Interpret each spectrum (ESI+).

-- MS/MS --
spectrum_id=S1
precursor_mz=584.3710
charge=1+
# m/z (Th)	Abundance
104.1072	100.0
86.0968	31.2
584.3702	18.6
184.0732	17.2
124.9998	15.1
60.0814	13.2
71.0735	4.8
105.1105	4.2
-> Best ion formula, uncertain: C31H55NO7P+. Class: Glycerophospholipids. (p = 0.78). Observed at 173 s.
Peaks:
584.3702 precursor
184.0732 C5H15NO4P+
124.9998 C2H6O4P+
104.1072 C5H14NO+
86.0968 C5H12N+
60.0814 C3H10N+

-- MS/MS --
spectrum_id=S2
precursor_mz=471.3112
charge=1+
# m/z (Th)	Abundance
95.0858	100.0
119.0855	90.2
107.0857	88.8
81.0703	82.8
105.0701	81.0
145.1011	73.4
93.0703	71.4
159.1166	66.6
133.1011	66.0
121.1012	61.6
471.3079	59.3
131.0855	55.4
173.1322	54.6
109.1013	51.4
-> Small ions: 173.1322 C13H17+, 159.1166 C12H15+, 145.1011 C11H13+, 133.1011 C10H13+, 131.0855 C10H11+, 121.1012 C9H13+, 119.0855 C9H11+, 109.1013 C8H13+, 107.0857 C8H11+, 105.0701 C8H9+, 95.0858 C7H11+, 93.0703 C7H9+, 81.0703 C6H9+. No formula scored well. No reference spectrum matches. Observed at 158 s.

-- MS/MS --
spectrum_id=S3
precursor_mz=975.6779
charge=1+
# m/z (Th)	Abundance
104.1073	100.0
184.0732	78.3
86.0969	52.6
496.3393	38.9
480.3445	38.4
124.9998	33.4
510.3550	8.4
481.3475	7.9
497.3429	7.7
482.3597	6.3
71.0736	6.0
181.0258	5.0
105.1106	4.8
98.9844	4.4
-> Small ions: 104.1073 C5H14NO+, 86.0969 C5H12N+. Commonly read as 104.1073 (choline), though other structures fit. No formula scored well. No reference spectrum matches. Observed at 179 s.

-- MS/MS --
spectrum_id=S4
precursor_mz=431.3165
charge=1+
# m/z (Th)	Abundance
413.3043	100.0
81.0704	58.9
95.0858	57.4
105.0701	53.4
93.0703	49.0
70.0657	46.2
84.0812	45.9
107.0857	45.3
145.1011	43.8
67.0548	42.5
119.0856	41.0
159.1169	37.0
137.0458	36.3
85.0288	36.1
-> Small ions: 159.1169 C12H15+, 145.1011 C11H13+, 119.0856 C9H11+, 107.0857 C8H11+, 105.0701 C8H9+, 95.0858 C7H11+, 93.0703 C7H9+, 85.0288 C4H5O2+, 84.0812 C5H10N+, 81.0704 C6H9+, 70.0657 C4H8N+, 67.0548 C5H7+. Commonly read as 84.0812 (lysine or pipecolate immonium), 70.0657 (proline immonium), though other structures fit. Candidate ion formulas, none certain: C22H44ClN4O2+ (score 0.14, explains 100%). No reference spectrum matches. Observed at 160 s.

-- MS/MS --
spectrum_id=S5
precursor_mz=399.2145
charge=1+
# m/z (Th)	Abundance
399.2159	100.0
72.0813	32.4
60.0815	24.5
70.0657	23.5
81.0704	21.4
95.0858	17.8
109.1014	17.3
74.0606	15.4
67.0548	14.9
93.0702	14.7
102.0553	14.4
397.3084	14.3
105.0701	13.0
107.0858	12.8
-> Small ions: 109.1014 C8H13+, 107.0858 C8H11+, 105.0701 C8H9+, 102.0553 C4H8NO2+, 95.0858 C7H11+, 93.0702 C7H9+, 81.0704 C6H9+, 74.0606 C3H8NO+, 72.0813 C4H10N+, 70.0657 C4H8N+, 67.0548 C5H7+, 60.0815 C3H10N+. Commonly read as 70.0657 (proline immonium), though other structures fit. No formula scored well. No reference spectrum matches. Observed at 168 s.

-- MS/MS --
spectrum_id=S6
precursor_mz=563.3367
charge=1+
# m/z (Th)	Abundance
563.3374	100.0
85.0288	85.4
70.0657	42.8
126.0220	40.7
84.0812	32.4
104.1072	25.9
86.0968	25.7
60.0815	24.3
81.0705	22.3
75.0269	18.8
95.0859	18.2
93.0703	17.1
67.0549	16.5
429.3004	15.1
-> Small ions: 104.1072 C5H14NO+, 95.0859 C7H11+, 93.0703 C7H9+, 86.0968 C5H12N+, 85.0288 C4H5O2+, 84.0812 C5H10N+, 81.0705 C6H9+, 70.0657 C4H8N+, 67.0549 C5H7+, 60.0815 C3H10N+. Commonly read as 104.1072 (choline), 85.0288 (the acylcarnitine marker), 84.0812 (lysine or pipecolate immonium), though other structures fit. No formula scored well. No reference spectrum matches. Observed at 158 s.

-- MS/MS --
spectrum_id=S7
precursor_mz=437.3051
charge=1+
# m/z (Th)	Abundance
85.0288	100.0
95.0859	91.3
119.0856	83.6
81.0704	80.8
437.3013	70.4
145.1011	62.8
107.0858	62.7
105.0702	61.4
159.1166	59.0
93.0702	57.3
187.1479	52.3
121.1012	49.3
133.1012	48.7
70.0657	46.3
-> Small ions: 159.1166 C12H15+, 145.1011 C11H13+, 133.1012 C10H13+, 121.1012 C9H13+, 119.0856 C9H11+, 107.0858 C8H11+, 105.0702 C8H9+, 95.0859 C7H11+, 93.0702 C7H9+, 85.0288 C4H5O2+, 81.0704 C6H9+, 70.0657 C4H8N+. Commonly read as 70.0657 (proline immonium), though other structures fit. No formula scored well. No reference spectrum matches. Observed at 167 s.

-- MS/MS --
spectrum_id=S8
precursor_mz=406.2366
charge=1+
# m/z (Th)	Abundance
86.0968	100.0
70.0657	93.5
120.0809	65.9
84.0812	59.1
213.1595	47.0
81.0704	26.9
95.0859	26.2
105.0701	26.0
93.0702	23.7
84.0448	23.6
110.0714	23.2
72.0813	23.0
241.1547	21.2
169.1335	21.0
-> Small ions: 120.0809 C8H10N+, 110.0714 C5H8N3+, 105.0701 C8H9+, 95.0859 C7H11+, 93.0702 C7H9+, 86.0968 C5H12N+, 84.0812 C5H10N+, 84.0448 C4H6NO+, 81.0704 C6H9+, 72.0813 C4H10N+, 70.0657 C4H8N+. Commonly read as 120.0809 (phenylalanine immonium), 110.0714 (histidine immonium), 86.0968 (leucine or isoleucine immonium), though other structures fit. Candidate ion formulas, none certain: C18H36N3O5S+ (score 0.24, explains 100%). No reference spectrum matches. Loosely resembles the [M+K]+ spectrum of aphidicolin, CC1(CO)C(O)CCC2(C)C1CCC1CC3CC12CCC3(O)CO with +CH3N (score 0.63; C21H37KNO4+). Observed at 148 s.

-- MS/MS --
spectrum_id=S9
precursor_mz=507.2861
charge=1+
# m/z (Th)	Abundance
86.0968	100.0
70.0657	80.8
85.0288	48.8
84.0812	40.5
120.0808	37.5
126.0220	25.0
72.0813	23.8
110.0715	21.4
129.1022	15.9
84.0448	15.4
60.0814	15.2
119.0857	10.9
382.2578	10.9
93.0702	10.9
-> Small ions: 120.0808 C8H10N+, 119.0857 C9H11+, 110.0715 C5H8N3+, 93.0702 C7H9+, 86.0968 C5H12N+, 85.0288 C4H5O2+, 84.0812 C5H10N+, 84.0448 C4H6NO+, 72.0813 C4H10N+, 70.0657 C4H8N+, 60.0814 C3H10N+. Commonly read as 120.0808 (phenylalanine immonium), 110.0715 (histidine immonium), 86.0968 (leucine or isoleucine immonium), though other structures fit. Candidate ion formulas, none certain: C30H39N2O5+ (score 0.43, explains 92%). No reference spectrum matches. Observed at 146 s.

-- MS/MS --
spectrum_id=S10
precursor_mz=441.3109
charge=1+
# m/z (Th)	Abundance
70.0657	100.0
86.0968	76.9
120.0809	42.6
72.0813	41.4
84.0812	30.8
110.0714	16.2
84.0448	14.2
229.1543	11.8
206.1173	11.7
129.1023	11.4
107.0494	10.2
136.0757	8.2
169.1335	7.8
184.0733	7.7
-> Candidate ion formulas, none certain: C27H41N2O3+ (score 0.61, explains 92%). The first would be C27H40N2O3 as [M+H]+. If C27H41N2O3+: fragments: 229.1543 C11H21N2O3+, 206.1173 C12H16NO2+, 169.1335 C9H17N2O+, 136.0757 C8H10NO+, 129.1023 C6H13N2O+, 120.0809 C8H10N+, 107.0494 C7H7O+, 86.0968 C5H12N+, 84.0812 C5H10N+, 84.0448 C4H6NO+, 72.0813 C4H10N+, 70.0657 C4H8N+. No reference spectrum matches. Observed at 144 s.

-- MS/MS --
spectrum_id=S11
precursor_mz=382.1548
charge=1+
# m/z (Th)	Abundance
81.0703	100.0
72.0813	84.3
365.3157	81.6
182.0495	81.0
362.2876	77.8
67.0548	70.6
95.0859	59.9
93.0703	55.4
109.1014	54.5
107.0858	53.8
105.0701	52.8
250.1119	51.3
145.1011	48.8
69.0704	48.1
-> [M+H]+ of C16H23N5O4S, probably CSc1nc(NCC=C(C)C)c2ncn(C3OC(CO)C(O)C3O)c2n1. This scan alone may not settle the call. (p = 0.70). Observed at 157 s.
Structure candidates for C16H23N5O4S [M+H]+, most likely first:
CSc1nc(NCC=C(C)C)c2ncn(C3OC(CO)C(O)C3O)c2n1 70%
other 30%
Peaks:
145.1011 C11H13+
109.1014 C8H13+
107.0858 C8H11+
105.0701 C8H9+
95.0859 C7H11+
93.0703 C7H9+
81.0703 C6H9+
72.0813 C4H10N+
69.0704 C5H9+ from *CC=C(C)C
67.0548 C5H7+

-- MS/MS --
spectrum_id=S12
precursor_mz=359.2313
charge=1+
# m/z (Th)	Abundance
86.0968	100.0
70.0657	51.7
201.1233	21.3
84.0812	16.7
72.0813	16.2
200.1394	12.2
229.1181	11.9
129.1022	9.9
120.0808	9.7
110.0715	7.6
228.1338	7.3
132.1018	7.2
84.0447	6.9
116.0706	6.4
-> Tentatively Asn-Leu-Ile, CCC(C)C(NC(=O)C(CC(C)C)NC(=O)C(N)CC(N)=O)C(=O)O or a related isomer (C16H30N4O5, [M+H]+). (p = 0.51). Observed at 139 s.
Peaks:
229.1181 C10H17N2O4+ (C6H14N2O lost)
228.1338 C10H18N3O3+ (C6H13NO2 lost)
201.1233 C9H17N2O3+ (C7H14N2O2 lost)
200.1394 C9H18N3O2+ (C7H13NO3 lost)
132.1018 C6H14NO2+
129.1022 C6H13N2O+
120.0808 C8H10N+
116.0706 C5H10NO2+
110.0715 C5H8N3+
86.0968 C5H12N+
84.0812 C5H10N+
84.0447 C4H6NO+
72.0813 C4H10N+
70.0657 C4H8N+

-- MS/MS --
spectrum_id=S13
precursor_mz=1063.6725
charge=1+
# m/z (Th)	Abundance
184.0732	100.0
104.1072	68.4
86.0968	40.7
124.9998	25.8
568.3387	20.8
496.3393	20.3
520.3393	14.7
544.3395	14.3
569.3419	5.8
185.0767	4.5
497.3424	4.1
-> Best ion formula, uncertain: C54H101N2O14P2+. (p = 0.51). Observed at 174 s.
Peaks:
184.0732 C5H15NO4P+
124.9998 C2H6O4P+
104.1072 C5H14NO+
86.0968 C5H12N+

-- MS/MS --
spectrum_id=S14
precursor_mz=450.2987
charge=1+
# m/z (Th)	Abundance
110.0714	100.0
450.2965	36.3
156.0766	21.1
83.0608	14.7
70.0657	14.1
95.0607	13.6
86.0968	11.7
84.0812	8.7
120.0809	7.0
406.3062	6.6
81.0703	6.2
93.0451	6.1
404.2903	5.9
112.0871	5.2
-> C24H40N3O5+; most likely C24H39N3O5 as [M+H]+. No structure assigned. Class: Carboxylic acids and derivatives. (p = 0.75). Observed at 149 s.
Peaks:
450.2965 precursor
406.3062 C23H40N3O3+ (CO2 lost)
404.2903 C23H38N3O3+ (CH2O2 lost)
156.0766 C6H10N3O2+
120.0809 C8H10N+
112.0871 C5H10N3+
110.0714 C5H8N3+
95.0607 C5H7N2+
93.0451 C5H5N2+
86.0968 C5H12N+
84.0812 C5H10N+
83.0608 C4H7N2+
81.0703 C6H9+
70.0657 C4H8N+

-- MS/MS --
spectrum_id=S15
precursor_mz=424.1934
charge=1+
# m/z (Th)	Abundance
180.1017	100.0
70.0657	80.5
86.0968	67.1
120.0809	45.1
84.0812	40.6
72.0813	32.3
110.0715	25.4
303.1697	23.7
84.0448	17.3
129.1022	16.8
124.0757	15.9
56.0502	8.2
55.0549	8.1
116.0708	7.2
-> Small ions: 120.0809 C8H10N+, 116.0708 C5H10NO2+, 110.0715 C5H8N3+, 86.0968 C5H12N+, 84.0812 C5H10N+, 84.0448 C4H6NO+, 72.0813 C4H10N+, 70.0657 C4H8N+, 56.0502 C3H6N+, 55.0549 C4H7+. Commonly read as 120.0809 (phenylalanine immonium), 110.0715 (histidine immonium), 86.0968 (leucine or isoleucine immonium), though other structures fit. Candidate ion formulas, none certain: C16H30N3O10+ (score 0.23, explains 100%). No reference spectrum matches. Observed at 143 s.

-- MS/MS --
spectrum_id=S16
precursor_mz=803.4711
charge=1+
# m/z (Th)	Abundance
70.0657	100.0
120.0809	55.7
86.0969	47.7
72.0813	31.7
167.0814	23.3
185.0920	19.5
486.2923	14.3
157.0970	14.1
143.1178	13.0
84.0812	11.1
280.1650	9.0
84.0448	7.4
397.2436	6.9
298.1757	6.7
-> Best ion formula, uncertain: C39H63N8O10+. (p = 0.59). Observed at 147 s.
Peaks:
486.2923 C22H40N5O7+
185.0920 C8H13N2O3+
167.0814 C8H11N2O2+
157.0970 C7H13N2O2+
143.1178 C7H15N2O+
120.0809 C8H10N+
86.0969 C5H12N+
84.0812 C5H10N+
84.0448 C4H6NO+
72.0813 C4H10N+
70.0657 C4H8N+

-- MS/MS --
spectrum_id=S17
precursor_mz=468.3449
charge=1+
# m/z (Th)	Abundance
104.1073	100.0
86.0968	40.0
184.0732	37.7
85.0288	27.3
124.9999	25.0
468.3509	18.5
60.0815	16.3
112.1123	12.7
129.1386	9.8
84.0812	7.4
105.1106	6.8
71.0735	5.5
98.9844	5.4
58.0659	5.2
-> A weak lead: LPC O-15:0, C23H50NO6P, [M+H]+. (p = 0.70). Observed at 175 s.
Peaks:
468.3509 precursor
184.0732 C5H15NO4P+
124.9999 C2H6O4P+
112.1123 C7H14N+
104.1073 C5H14NO+
98.9844 H4O4P+
86.0968 C5H12N+
85.0288 C4H5O2+
84.0812 C5H10N+
60.0815 C3H10N+
58.0659 C3H8N+

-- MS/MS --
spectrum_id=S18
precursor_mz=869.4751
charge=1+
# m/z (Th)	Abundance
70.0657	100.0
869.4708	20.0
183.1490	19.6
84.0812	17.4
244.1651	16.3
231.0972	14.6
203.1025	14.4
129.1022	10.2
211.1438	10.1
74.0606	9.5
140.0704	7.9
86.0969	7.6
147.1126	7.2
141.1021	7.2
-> Tentatively CC(C)CC(NC(=O)C1CCCN1C(=O)C(C)NC(=O)C(CCC(=O)O)NC(=O)C(N)C(C)O)C(=O)NC(CC(N)=O)C(=O)N1CCCC1C(=O)NC(CCCCN)C(=O)O or a related isomer (C38H64N10O13, [M+H]+). Class: Polypeptides. (p = 0.50). Observed at 128 s.
Structure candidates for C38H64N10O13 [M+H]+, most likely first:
CC(C)CC(NC(=O)C1CCCN1C(=O)C(C)NC(=O)C(CCC(=O)O)NC(=O)C(N)C(C)O)C(=O)NC(CC(N)=O)C(=O)N1CCCC1C(=O)NC(CCCCN)C(=O)O 35%
CCC(C)C(NC(=O)C1CCCN1C(=O)C(C)NC(=O)C(CCC(=O)O)NC(=O)C(N)C(C)O)C(=O)NC(CC(N)=O)C(=O)N1CCCC1C(=O)NC(CCCCN)C(=O)O (in silico) 3%
other 62%
Peaks:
869.4708 precursor
244.1651 C11H22N3O3+
231.0972 C9H15N2O5+
211.1438 C11H19N2O2+
203.1025 C8H15N2O4+
183.1490 C10H19N2O+
147.1126 C6H15N2O2+
141.1021 C7H13N2O+
140.0704 C7H10NO2+
129.1022 C6H13N2O+
86.0969 C5H12N+
84.0812 C5H10N+
74.0606 C3H8NO+
70.0657 C4H8N+

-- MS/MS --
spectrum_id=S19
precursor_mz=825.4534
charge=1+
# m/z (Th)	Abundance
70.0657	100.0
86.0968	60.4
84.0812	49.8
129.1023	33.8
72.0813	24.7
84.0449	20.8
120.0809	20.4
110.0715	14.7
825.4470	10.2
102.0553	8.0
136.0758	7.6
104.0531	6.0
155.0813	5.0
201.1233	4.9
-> Small ions: 120.0809 C8H10N+, 110.0715 C5H8N3+, 102.0553 C4H8NO2+, 86.0968 C5H12N+, 84.0812 C5H10N+, 84.0449 C4H6NO+, 72.0813 C4H10N+, 70.0657 C4H8N+. Commonly read as 120.0809 (phenylalanine immonium), 86.0968 (leucine or isoleucine immonium), 84.0812 (lysine or pipecolate immonium), though other structures fit. No formula scored well. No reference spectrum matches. Observed at 147 s.

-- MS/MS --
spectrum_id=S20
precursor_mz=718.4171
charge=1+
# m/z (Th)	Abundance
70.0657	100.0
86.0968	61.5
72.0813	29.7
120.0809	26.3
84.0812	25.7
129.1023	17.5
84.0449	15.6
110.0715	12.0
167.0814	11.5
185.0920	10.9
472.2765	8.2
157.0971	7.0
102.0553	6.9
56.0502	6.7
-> C35H56N7O9+; most likely C35H55N7O9 as [M+H]+. No structure assigned. (p = 0.71). Observed at 144 s.
Peaks:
472.2765 C21H38N5O7+
185.0920 C8H13N2O3+
167.0814 C8H11N2O2+
157.0971 C7H13N2O2+
129.1023 C6H13N2O+
120.0809 C8H10N+
110.0715 C5H8N3+
102.0553 C4H8NO2+
86.0968 C5H12N+
84.0812 C5H10N+
84.0449 C4H6NO+
72.0813 C4H10N+
70.0657 C4H8N+
56.0502 C3H6N+

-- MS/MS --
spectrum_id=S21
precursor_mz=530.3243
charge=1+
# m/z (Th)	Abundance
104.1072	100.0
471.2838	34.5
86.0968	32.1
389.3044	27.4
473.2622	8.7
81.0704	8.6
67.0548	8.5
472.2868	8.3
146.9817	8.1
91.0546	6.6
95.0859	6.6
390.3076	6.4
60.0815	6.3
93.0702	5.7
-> A weak lead: LPE 22:4, C27H48NO7P, [M+H]+. (p = 0.57). Observed at 179 s.
Peaks:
389.3044 C25H41O3+ (C2H8NO4P lost)
104.1072 C5H14NO+
95.0859 C7H11+
93.0702 C7H9+
91.0546 C7H7+
86.0968 C5H12N+
81.0704 C6H9+
67.0548 C5H7+
60.0815 C3H10N+

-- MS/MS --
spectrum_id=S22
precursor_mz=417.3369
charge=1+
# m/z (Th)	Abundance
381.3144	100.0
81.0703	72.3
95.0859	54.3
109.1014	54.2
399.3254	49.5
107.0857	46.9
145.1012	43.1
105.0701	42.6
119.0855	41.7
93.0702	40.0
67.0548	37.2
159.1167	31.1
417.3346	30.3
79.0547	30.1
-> Neutral losses: H2O to 399.3254. Small ions: 159.1167 C12H15+, 145.1012 C11H13+, 119.0855 C9H11+, 109.1014 C8H13+, 107.0857 C8H11+, 105.0701 C8H9+, 95.0859 C7H11+, 93.0702 C7H9+, 81.0703 C6H9+, 79.0547 C6H7+, 67.0548 C5H7+. No formula scored well. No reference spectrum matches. Observed at 158 s.

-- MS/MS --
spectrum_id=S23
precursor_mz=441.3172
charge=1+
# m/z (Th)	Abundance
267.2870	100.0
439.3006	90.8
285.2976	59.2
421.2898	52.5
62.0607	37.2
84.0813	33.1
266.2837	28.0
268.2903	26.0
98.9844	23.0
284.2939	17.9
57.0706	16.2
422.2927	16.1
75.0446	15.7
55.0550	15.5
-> Small ions: 84.0813 C5H10N+, 75.0446 C3H7O2+, 62.0607 C2H8NO+, 57.0706 C4H9+, 55.0550 C4H7+. Commonly read as 84.0813 (lysine or pipecolate immonium), though other structures fit. No formula scored well. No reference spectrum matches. Observed at 177 s.

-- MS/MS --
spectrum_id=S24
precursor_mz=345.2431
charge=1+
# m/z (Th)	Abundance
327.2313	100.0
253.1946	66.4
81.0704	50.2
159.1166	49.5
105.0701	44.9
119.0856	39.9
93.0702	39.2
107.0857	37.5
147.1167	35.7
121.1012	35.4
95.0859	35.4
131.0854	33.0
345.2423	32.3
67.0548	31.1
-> Small ions: 159.1166 C12H15+, 147.1167 C11H15+, 131.0854 C10H11+, 121.1012 C9H13+, 119.0856 C9H11+, 107.0857 C8H11+, 105.0701 C8H9+, 95.0859 C7H11+, 93.0702 C7H9+, 81.0704 C6H9+, 67.0548 C5H7+. No formula scored well. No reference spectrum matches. Observed at 151 s.

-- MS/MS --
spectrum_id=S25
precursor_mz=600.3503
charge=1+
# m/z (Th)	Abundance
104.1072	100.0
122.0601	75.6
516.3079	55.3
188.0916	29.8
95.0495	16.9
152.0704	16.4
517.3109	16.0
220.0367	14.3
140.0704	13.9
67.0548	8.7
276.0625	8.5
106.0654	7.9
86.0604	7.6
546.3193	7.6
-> Small ions: 106.0654 C7H8N+, 104.1072 C5H14NO+, 95.0495 C6H7O+, 86.0604 C4H8NO+, 67.0548 C5H7+. Commonly read as 104.1072 (choline), though other structures fit. No formula scored well. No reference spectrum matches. Observed at 176 s.

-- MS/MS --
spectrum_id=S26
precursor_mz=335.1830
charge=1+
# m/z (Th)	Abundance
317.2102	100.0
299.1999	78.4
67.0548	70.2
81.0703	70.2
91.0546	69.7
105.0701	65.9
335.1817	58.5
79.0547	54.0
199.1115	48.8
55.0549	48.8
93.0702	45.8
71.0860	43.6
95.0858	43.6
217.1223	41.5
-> Best ion formula, uncertain: C17H28NaO5+. The call may need more than this one scan. (p = 0.51). Observed at 165 s.
Peaks:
335.1817 precursor
217.1223 C14H17O2+ (C3H11NaO3 lost)
199.1115 C14H15O+ (C3H13NaO4 lost)
105.0701 C8H9+
95.0858 C7H11+
93.0702 C7H9+
91.0546 C7H7+
81.0703 C6H9+
79.0547 C6H7+
71.0860 C5H11+
67.0548 C5H7+
55.0549 C4H7+

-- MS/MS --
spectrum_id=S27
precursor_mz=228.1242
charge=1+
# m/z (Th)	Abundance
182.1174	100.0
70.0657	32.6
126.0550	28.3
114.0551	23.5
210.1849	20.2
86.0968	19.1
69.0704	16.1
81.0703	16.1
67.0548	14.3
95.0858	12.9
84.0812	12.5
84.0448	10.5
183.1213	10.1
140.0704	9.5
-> Best ion formula, uncertain: C11H18NO4+. (p = 0.52). Observed at 149 s.
Peaks:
182.1174 C10H16NO2+ (CH2O2 lost)
140.0704 C7H10NO2+ (C4H8O2 lost)
126.0550 C6H8NO2+ (C5H10O2 lost)
114.0551 C5H8NO2+ (C6H10O2 lost)
95.0858 C7H11+ (C4H7NO4 lost)
86.0968 C5H12N+ (C6H6O4 lost)
84.0812 C5H10N+ (C6H8O4 lost)
84.0448 C4H6NO+ (C7H12O3 lost)
81.0703 C6H9+ (C5H9NO4 lost)
70.0657 C4H8N+ (C7H10O4 lost)
69.0704 C5H9+ (C6H9NO4 lost)
67.0548 C5H7+ (C6H11NO4 lost)

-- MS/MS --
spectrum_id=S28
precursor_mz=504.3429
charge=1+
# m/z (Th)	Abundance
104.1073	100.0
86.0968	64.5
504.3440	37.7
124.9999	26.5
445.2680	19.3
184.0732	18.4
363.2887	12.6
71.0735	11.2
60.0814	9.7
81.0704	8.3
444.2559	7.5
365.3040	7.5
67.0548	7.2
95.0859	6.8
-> Best ion formula, uncertain: C26H51NO6P+. Another ion of the same compound would help confirm this. (p = 0.83). Observed at 178 s.
Peaks:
504.3440 precursor
365.3040 C23H41O3+ (C3H10NO3P lost)
363.2887 C23H39O3+ (C3H12NO3P lost)
184.0732 C5H15NO4P+
124.9999 C2H6O4P+
104.1073 C5H14NO+
95.0859 C7H11+
86.0968 C5H12N+
81.0704 C6H9+
67.0548 C5H7+
60.0814 C3H10N+

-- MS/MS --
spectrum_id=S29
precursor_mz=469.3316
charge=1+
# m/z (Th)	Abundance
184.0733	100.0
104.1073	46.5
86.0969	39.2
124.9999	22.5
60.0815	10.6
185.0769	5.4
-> Small ions: 104.1073 C5H14NO+, 86.0969 C5H12N+, 60.0815 C3H10N+. Commonly read as 104.1073 (choline), though other structures fit. No formula scored well. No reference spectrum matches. Observed at 168 s.

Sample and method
Species: Mus musculus
MS platform: Q Exactive Plus
Study design: Large intestine tissue from mice infected with Trypanosoma cruzi (acute stage) or uninfected was profiled by untargeted metabolomics. Infected mice were treated for 10 days with carnitine, benznidazole or vehicle to see how treatment changes the gut metabolome.
Run details: treatment: carnitine; time: 10 days of treatment; material: large intestine tissue; intestine segment position: B; health: acute Chagas disease (T. cruzi infected)
Project: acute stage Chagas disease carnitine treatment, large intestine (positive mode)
